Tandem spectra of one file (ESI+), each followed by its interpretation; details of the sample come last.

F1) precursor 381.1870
70.0655: 46 <C4H8N+>
72.0812: 70 <C4H10N+>
74.0604: 40 <C3H8NO+>
84.0446: 24 <C4H6NO+>
84.0810: 52 <C5H10N+>
86.0966: 100 <C5H12N+>
102.0550: 29 <C4H8NO2+>
110.0714: 19
114.0915: 52 <C6H12NO+>
116.0708: 24 <C5H10NO2+>
120.0809: 41 <C8H10N+>
128.1071: 38 <C7H14NO+>
129.1024: 37 <C6H13N2O+>
130.0867: 19 <C6H12NO2+>
136.0759: 82 <C8H10NO+>
155.0817: 19 <C7H11N2O2+>
173.0923: 35 <C7H13N2O3+>
201.0872: 22 <C8H13N2O4+ (loss of C7H16O5)>
219.1341: 32 <C9H19N2O4+ (loss of C6H10O5)>
243.1339: 18 <C11H19N2O4+ (loss of C4H10O5)>
261.1446: 51 <C11H21N2O5+ (loss of C4H8O4)>
327.1368: 19
Call: C15H29N2O9+; most likely C15H28N2O9 as [M+H]+. No structure assigned. Confidence 0.89. Eluted at 36 s.

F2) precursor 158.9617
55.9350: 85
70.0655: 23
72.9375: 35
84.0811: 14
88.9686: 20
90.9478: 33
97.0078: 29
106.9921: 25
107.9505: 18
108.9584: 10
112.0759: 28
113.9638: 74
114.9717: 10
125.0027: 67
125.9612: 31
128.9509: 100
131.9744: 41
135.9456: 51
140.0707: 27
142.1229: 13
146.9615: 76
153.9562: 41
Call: Likely inorganic or metal-containing ion. Confidence 0.80. Eluted at 36 s.

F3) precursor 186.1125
55.9349: 32
69.0702: 47 <C5H9+ (loss of C4H7NO3)>
70.0656: 13 <C4H8N+ (loss of C5H8O3)>
72.0811: 18 <C4H10N+ (loss of C5H6O3)>
84.0445: 18 <C4H6NO+ (loss of C5H10O2)>
84.0811: 25 <C5H10N+ (loss of C4H6O3)>
84.9599: 26
86.0966: 100 <C5H12N+ (loss of C4H4O3)>
90.9478: 18
100.0394: 39 <C4H6NO2+ (loss of C5H10O)>
105.9349: 15
123.9456: 22
126.0549: 18 <C6H8NO2+ (loss of C3H8O)>
126.0915: 15 <C7H12NO+ (loss of C2H4O2)>
128.9509: 24
130.0864: 12 <C6H12NO2+ (loss of C3H4O)>
140.0707: 73 <C7H10NO2+ (loss of C2H6O)>
146.9613: 17
163.9407: 32
168.0657: 43
181.9508: 21
186.1124: 50 <precursor>
Call: Ion formula probably C9H16NO3+. Confidence 0.72. Eluted at 36 s.

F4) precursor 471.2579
70.0655: 72 <C4H8N+>
72.0811: 25 <C4H10N+>
84.0445: 35 <C4H6NO+>
84.0809: 17 <C5H10N+>
86.0966: 23 <C5H12N+>
101.0711: 100 <C4H9N2O+>
110.0715: 21 <C5H8N3+>
115.0868: 8 <C5H11N2O+>
118.0863: 30 <C5H12NO2+>
127.0867: 55 <C6H11N2O+>
129.1022: 14 <C6H13N2O+>
155.0817: 34 <C7H11N2O2+>
172.1086: 12 <C7H14N3O2+>
200.1025: 7 <C8H14N3O3+>
226.1198: 15
242.0995: 6 <C6H16N3O7+>
244.1661: 4
283.1393: 10 <C12H19N4O4+ (loss of C8H16N2O3)>
309.1552: 4
326.1825: 9 <C14H24N5O4+ (loss of C6H11NO3)>
354.1782: 23 <C15H24N5O5+ (loss of C5H11NO2)>
471.2555: 9 <precursor>
Call: C20H35N6O7+; most likely C20H34N6O7 as [M+H]+. No structure assigned. Likely class: Polypeptides. Confidence 0.82. Eluted at 37 s.
Ranked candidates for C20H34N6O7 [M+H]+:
  CC(NC(=O)C(CCC(N)=O)NC(=O)C1CCCN1C(=O)CN)C(=O)NC(C(=O)O)C(C)C (in silico) (12%)
  none of these (88%)

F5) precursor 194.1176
58.0656: 16 <C3H8N+ (loss of C8H8O2)>
69.0702: 3 <C5H9+ (loss of C6H7NO2)>
70.0655: 8 <C4H8N+ (loss of C7H8O2)>
72.0812: 5 <C4H10N+ (loss of C7H6O2)>
84.0443: 3 <C4H6NO+ (loss of C7H10O)>
84.0809: 8 <C5H10N+ (loss of C6H6O2)>
86.0966: 7 <C5H12N+ (loss of C6H4O2)>
89.0599: 7
107.0491: 3 <C7H7O+ (loss of C4H9NO)>
109.9588: 2
112.0870: 2
116.0706: 3 <C5H10NO2+ (loss of C6H6)>
120.0810: 1
129.1028: 2
130.0863: 2
135.0442: 56 <C8H7O2+ (loss of C3H9N)>
141.9705: 1
142.9783: 1
148.1122: 4 <C10H14N+ (loss of CH2O2)>
149.0599: 1
170.9732: 3
194.1177: 100 <precursor>
Call: C11H16NO2+; most likely C11H15NO2 as [M+H]+. No structure assigned. Confidence 0.77. Eluted at 37 s.

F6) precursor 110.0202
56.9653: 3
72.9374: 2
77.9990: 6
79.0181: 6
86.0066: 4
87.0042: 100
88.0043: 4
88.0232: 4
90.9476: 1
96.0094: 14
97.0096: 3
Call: Probably not a sample metabolite as such: magnesium adduct ion, MgC2H7O2Na+. Confidence 0.81. Eluted at 37 s.

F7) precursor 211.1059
57.0706: 5 <C4H9+ (loss of C4H7N2NaO3)>
60.0449: 5 <C2H6NO+ (loss of C6H10NNaO2)>
69.0701: 5 <C5H9+ (loss of C3H7N2NaO3)>
70.0656: 20 <C4H8N+ (loss of C4H8NNaO3)>
72.0811: 5 <C4H10N+ (loss of C4H6NNaO3)>
82.0654: 14 <C5H8N+ (loss of C3H8NNaO3)>
84.0809: 47 <C5H10N+ (loss of C3H6NNaO3)>
86.0965: 22 <C5H12N+ (loss of C3H4NNaO3)>
87.0442: 16 <C4H7O2+ (loss of C4H9N2NaO)>
98.0212: 5 <C2H5NNaO2+ (loss of C6H11NO)>
110.0714: 20
120.0810: 28 <C8H10N+ (loss of H6NNaO3)>
124.0759: 19 <C7H10NO+ (loss of CH6NNaO2)>
126.0220: 23
126.0550: 6 <C6H8NO2+ (loss of C2H8NNaO)>
129.1022: 12 <C6H13N2O+ (loss of C2H3NaO2)>
136.0759: 5 <C8H10NO+ (loss of H6NNaO2)>
156.1154: 100
166.0862: 5
182.0816: 6
193.1337: 6
211.1053: 35 <precursor>
Call: Ion formula probably C8H16N2NaO3+. Another ion of the same compound would help confirm this. Confidence 0.63. Eluted at 38 s.

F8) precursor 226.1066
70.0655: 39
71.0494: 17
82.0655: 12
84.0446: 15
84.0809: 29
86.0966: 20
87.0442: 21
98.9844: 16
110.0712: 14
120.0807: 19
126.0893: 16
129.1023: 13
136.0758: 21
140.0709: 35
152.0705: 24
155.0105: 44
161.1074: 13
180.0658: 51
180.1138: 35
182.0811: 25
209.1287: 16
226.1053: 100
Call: Losses from the precursor: C2H6O to 180.0658. Low-mass fragments fit 161.1074 C10H13N2+, 140.0709 C7H10NO2+, 136.0758 C8H10NO+, 120.0807 C8H10N+, 110.0712 C5H8N3+, 87.0442 C4H7O2+, 86.0966 C5H12N+, 84.0809 C5H10N+, 84.0446 C4H6NO+, 82.0655 C5H8N+, 71.0494 C4H7O+, 70.0655 C4H8N+. No confident formula. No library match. Eluted at 39 s.

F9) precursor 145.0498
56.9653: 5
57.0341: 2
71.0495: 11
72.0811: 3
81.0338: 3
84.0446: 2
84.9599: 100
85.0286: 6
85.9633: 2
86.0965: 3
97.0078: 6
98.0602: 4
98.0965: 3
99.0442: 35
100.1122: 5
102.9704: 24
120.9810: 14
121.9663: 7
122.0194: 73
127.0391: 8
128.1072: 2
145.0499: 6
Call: Ion formula probably C6H9O4+. Some main peaks are unassigned, so the spectrum may be mixed. Eluted at 39 s.

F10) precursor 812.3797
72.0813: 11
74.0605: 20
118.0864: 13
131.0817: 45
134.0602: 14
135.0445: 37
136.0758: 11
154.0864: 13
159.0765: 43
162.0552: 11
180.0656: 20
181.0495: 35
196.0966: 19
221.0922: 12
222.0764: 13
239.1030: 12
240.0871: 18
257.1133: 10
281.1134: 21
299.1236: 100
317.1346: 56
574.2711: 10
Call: Low-mass fragments fit 159.0765 C6H11N2O3+, 154.0864 C8H12NO2+, 136.0758 C8H10NO+, 131.0817 C5H11N2O2+, 118.0864 C5H12NO2+, 74.0605 C3H8NO+, 72.0813 C4H10N+. No confident formula. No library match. Eluted at 40 s.

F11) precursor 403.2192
70.0655: 21 <C4H8N+>
72.0811: 82 <C4H10N+>
84.0447: 10 <C4H6NO+>
84.0810: 22 <C5H10N+>
86.0966: 100 <C5H12N+>
110.0714: 10 <C5H8N3+>
114.0660: 7 <C4H8N3O+>
116.0707: 9 <C5H10NO2+>
129.1022: 26 <C6H13N2O+>
130.0864: 8 <C6H12NO2+>
136.0756: 9 <C8H10NO+>
147.1128: 7 <C6H15N2O2+>
148.0605: 14 <C5H10NO4+>
155.0816: 7 <C7H11N2O2+>
157.0975: 8 <C7H13N2O2+>
157.1342: 10 <C8H17N2O+>
173.0925: 7 <C7H13N2O3+>
185.1651: 10 <C10H21N2O+>
186.1236: 14 <C8H16N3O2+>
201.0869: 6 <C8H13N2O4+>
247.1298: 10 <C10H19N2O5+ (loss of C7H12N2O2)>
261.1447: 8 <C11H21N2O5+ (loss of C6H10N2O2)>
Call: Ion formula probably C17H31N4O7+. Confidence 0.53. Eluted at 40 s.

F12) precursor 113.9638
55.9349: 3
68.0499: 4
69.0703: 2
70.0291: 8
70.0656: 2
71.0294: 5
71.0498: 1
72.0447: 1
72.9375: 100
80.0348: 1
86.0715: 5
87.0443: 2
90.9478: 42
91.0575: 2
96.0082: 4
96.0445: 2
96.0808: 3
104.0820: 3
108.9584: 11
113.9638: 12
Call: Probably not a sample metabolite as such: iron adduct ion, FeC2H4NO+. Confidence 0.97. Eluted at 40 s.

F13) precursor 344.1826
70.0655: 79 <C4H8N+>
72.0811: 56 <C4H10N+>
84.0446: 12 <C4H6NO+>
84.0810: 18 <C5H10N+>
86.0966: 100 <C5H12N+>
110.0715: 7 <C5H8N3+>
116.0707: 91 <C5H10NO2+>
118.0864: 18 <C5H12NO2+>
129.1024: 21 <C6H13N2O+>
130.0867: 9 <C6H12NO2+>
147.1127: 8 <C6H15N2O2+ (loss of C9H11NO4)>
157.1339: 9 <C8H17N2O+ (loss of C7H9NO5)>
182.1290: 18 <C9H16N3O+ (loss of C6H10O5)>
183.1131: 28 <C9H15N2O2+ (loss of C6H11NO4)>
183.1492: 10 <C10H19N2O+ (loss of C5H7NO5)>
196.0602: 7 <C9H10NO4+ (loss of C6H16N2O2)>
200.1397: 8 <C9H18N3O2+ (loss of C6H8O4)>
201.1234: 16 <C9H17N2O3+ (loss of C6H9NO3)>
228.1355: 8
229.1188: 9 <C10H17N2O4+ (loss of C5H9NO2)>
231.0979: 54 <C9H15N2O5+ (loss of C6H11NO)>
344.1810: 11 <precursor>
Call: Ion formula probably C15H26N3O6+. This scan alone may not settle the call. Confidence 0.71. Eluted at 41 s.

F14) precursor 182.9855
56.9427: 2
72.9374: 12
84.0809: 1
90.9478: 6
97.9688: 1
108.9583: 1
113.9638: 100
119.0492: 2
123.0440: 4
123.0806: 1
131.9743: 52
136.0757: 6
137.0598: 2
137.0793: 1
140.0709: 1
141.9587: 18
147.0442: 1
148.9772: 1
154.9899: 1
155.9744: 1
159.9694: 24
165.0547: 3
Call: Likely inorganic or metal-containing ion. Confidence 0.80. Eluted at 41 s.

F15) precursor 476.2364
70.0655: 12 <C4H8N+>
72.0812: 28 <C4H10N+>
74.0604: 13 <C3H8NO+>
84.0447: 13 <C4H6NO+>
84.0809: 14 <C5H10N+>
86.0966: 100 <C5H12N+>
101.0712: 12 <C4H9N2O+>
102.0551: 10 <C4H8NO2+>
110.0710: 5 <C5H8N3+>
129.0660: 11 <C5H9N2O2+>
129.1022: 9 <C6H13N2O+>
143.1181: 8 <C7H15N2O+>
145.0971: 17 <C6H13N2O2+>
148.0607: 10 <C5H10NO4+>
157.1339: 14 <C8H17N2O+>
173.0925: 37 <C7H13N2O3+>
173.1286: 13 <C8H17N2O2+>
185.1293: 9 <C9H17N2O2+>
201.1237: 22 <C9H17N2O3+>
217.0825: 9 <C8H13N2O5+>
244.1298: 28 <C10H18N3O4+>
245.0760: 8
Call: Ion formula probably C19H34N5O9+. This scan alone may not settle the call. Confidence 0.69. Eluted at 42 s.

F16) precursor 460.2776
70.0656: 16 <C4H8N+>
72.0811: 45 <C4H10N+>
74.0604: 11 <C3H8NO+>
84.0447: 9 <C4H6NO+>
84.0810: 9 <C5H10N+>
86.0966: 100 <C5H12N+>
102.0553: 8 <C4H8NO2+>
116.0706: 10 <C5H10NO2+>
129.0660: 7 <C5H9N2O2+>
129.1021: 11 <C6H13N2O+>
130.0501: 6 <C5H8NO3+>
133.0608: 19 <C4H9N2O3+>
136.0760: 10 <C8H10NO+>
148.0608: 7 <C5H10NO4+>
157.1340: 6 <C8H17N2O+>
199.1806: 15 <C11H23N2O+>
201.0873: 9 <C8H13N2O4+>
201.1239: 6 <C9H17N2O3+>
215.1393: 7 <C10H19N2O3+>
217.0825: 12 <C8H13N2O5+>
227.1758: 10 <C12H23N2O2+>
234.1090: 28 <C8H16N3O5+>
Call: C20H38N5O7+; most likely C20H37N5O7 as [M+H]+. No structure assigned. Confidence 0.78. Eluted at 43 s.

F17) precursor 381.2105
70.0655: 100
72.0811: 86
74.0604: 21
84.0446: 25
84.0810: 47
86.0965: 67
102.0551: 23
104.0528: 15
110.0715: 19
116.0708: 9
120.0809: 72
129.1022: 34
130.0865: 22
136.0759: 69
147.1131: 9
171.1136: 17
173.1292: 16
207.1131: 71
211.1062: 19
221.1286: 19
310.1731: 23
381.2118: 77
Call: Low-mass fragments fit 147.1131 C6H15N2O2+, 136.0759 C8H10NO+, 130.0865 C6H12NO2+, 120.0809 C8H10N+, 116.0708 C5H10NO2+, 110.0715 C5H8N3+, 102.0551 C4H8NO2+, 86.0965 C5H12N+, 84.0810 C5H10N+, 84.0446 C4H6NO+, 74.0604 C3H8NO+, 72.0811 C4H10N+, 70.0655 C4H8N+. No confident formula. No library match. Eluted at 44 s.

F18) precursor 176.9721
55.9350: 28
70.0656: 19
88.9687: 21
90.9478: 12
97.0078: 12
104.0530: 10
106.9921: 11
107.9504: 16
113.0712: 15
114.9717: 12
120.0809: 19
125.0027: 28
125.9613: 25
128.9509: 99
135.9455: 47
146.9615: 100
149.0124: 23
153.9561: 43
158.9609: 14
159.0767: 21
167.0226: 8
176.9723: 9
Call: Likely inorganic or metal-containing ion. Confidence 0.80. Eluted at 44 s.

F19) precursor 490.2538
70.0656: 15 <C4H8N+>
72.0811: 52 <C4H10N+>
74.0604: 13 <C3H8NO+>
84.0446: 18 <C4H6NO+>
84.0811: 8 <C5H10N+>
86.0966: 100 <C5H12N+>
87.0558: 6 <C3H7N2O+>
101.0712: 14 <C4H9N2O+>
102.0552: 7 <C4H8NO2+>
116.0707: 5 <C5H10NO2+>
129.1023: 13 <C6H13N2O+>
143.1181: 15 <C7H15N2O+>
147.1134: 6 <C6H15N2O2+>
148.0601: 12 <C5H10NO4+>
171.1131: 7 <C8H15N2O2+>
173.0924: 6 <C7H13N2O3+>
173.1288: 12 <C8H17N2O2+>
213.0869: 5 <C9H13N2O4+>
231.0984: 14 <C9H15N2O5+>
241.0818: 6 <C10H13N2O5+>
259.0937: 7 <C10H15N2O6+>
272.1606: 5 <C12H22N3O4+>
Call: Ion formula probably C20H36N5O9+. Confidence 0.53. Eluted at 45 s.

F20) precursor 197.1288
70.0655: 48 <C4H8N+ (loss of C6H9NO2)>
84.0810: 79 <C5H10N+ (loss of C5H7NO2)>
86.0967: 20 <C5H12N+ (loss of C5H5NO2)>
95.0606: 9 <C5H7N2+ (loss of C5H10O2)>
97.0757: 7 <C5H9N2+ (loss of C5H8O2)>
112.0870: 8
114.0663: 9
120.0809: 100 <C8H10N+ (loss of C2H7NO2)>
121.0845: 10
129.1026: 30 <C6H13N2O+ (loss of C4H4O)>
130.0863: 7 <C6H12NO2+ (loss of C4H5N)>
136.0758: 9 <C8H10NO+ (loss of C2H7NO)>
137.0597: 24 <C8H9O2+ (loss of C2H8N2)>
147.1130: 10 <C6H15N2O2+ (loss of C4H2)>
150.0920: 7 <C9H12NO+ (loss of CH5NO)>
151.0752: 6 <C9H11O2+ (loss of CH6N2)>
153.1030: 28 <C8H13N2O+ (loss of C2H4O)>
168.1021: 17 <C9H14NO2+ (loss of CH3N)>
174.9851: 24
179.0817: 19
180.0658: 16
197.1282: 44 <precursor>
Call: C10H17N2O2+; most likely C10H13NO2 as [M+NH4]+. No structure assigned. Confidence 0.73. Eluted at 45 s.

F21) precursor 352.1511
70.0656: 9 <C4H8N+>
72.0812: 13 <C4H10N+>
84.0446: 10 <C4H6NO+>
84.0810: 10 <C5H10N+>
86.0966: 27 <C5H12N+>
102.0553: 8 <C4H8NO2+>
120.0809: 100 <C8H10N+>
129.1024: 7 <C6H13N2O+>
130.0500: 10 <C5H8NO3+>
130.0868: 6 <C6H12NO2+>
132.1021: 8 <C6H14NO2+>
136.0759: 14 <C8H10NO+>
143.1178: 7 <C7H15N2O+>
148.0606: 27 <C5H10NO4+>
177.1025: 60 <C10H13N2O+ (loss of C6H9NO5)>
185.1292: 6 <C9H17N2O2+ (loss of C7H5NO4)>
189.1239: 6 <C8H17N2O3+ (loss of C8H5NO3)>
191.1184: 13 <C11H15N2O+ (loss of C5H7NO5)>
205.0982: 9 <C11H13N2O2+ (loss of C5H9NO4)>
231.1343: 9 <C10H19N2O4+ (loss of C6H3NO2)>
249.1594: 4 <C14H21N2O2+ (loss of C2HNO4)>
254.1118: 6
Call: Tentatively Gly-Phe-Glu, NCC(=O)NC(Cc1ccccc1)C(=O)NC(CCC(=O)O)C(=O)O or a related isomer (C16H21N3O6, [M+H]+). Likely class: Carboxylic acids and derivatives. Confidence 0.61. Eluted at 46 s.
Ranked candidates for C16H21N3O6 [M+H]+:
  Gly-Phe-Glu, NCC(=O)NC(Cc1ccccc1)C(=O)NC(CCC(=O)O)C(=O)O (61%)
  Phe-Gly-Glu, NC(Cc1ccccc1)C(=O)NCC(=O)NC(CCC(=O)O)C(=O)O (3%)
  none of these (36%)

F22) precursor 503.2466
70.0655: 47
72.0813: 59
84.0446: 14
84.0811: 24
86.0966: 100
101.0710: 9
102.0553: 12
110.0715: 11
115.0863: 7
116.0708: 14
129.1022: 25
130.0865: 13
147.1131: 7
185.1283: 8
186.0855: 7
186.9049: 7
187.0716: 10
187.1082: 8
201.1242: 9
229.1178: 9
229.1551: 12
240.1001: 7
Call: Low-mass fragments fit 147.1131 C6H15N2O2+, 130.0865 C6H12NO2+, 116.0708 C5H10NO2+, 115.0863 C5H11N2O+, 102.0553 C4H8NO2+, 101.0710 C4H9N2O+, 86.0966 C5H12N+, 84.0811 C5H10N+, 84.0446 C4H6NO+, 72.0813 C4H10N+, 70.0655 C4H8N+. No confident formula. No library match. Eluted at 47 s.
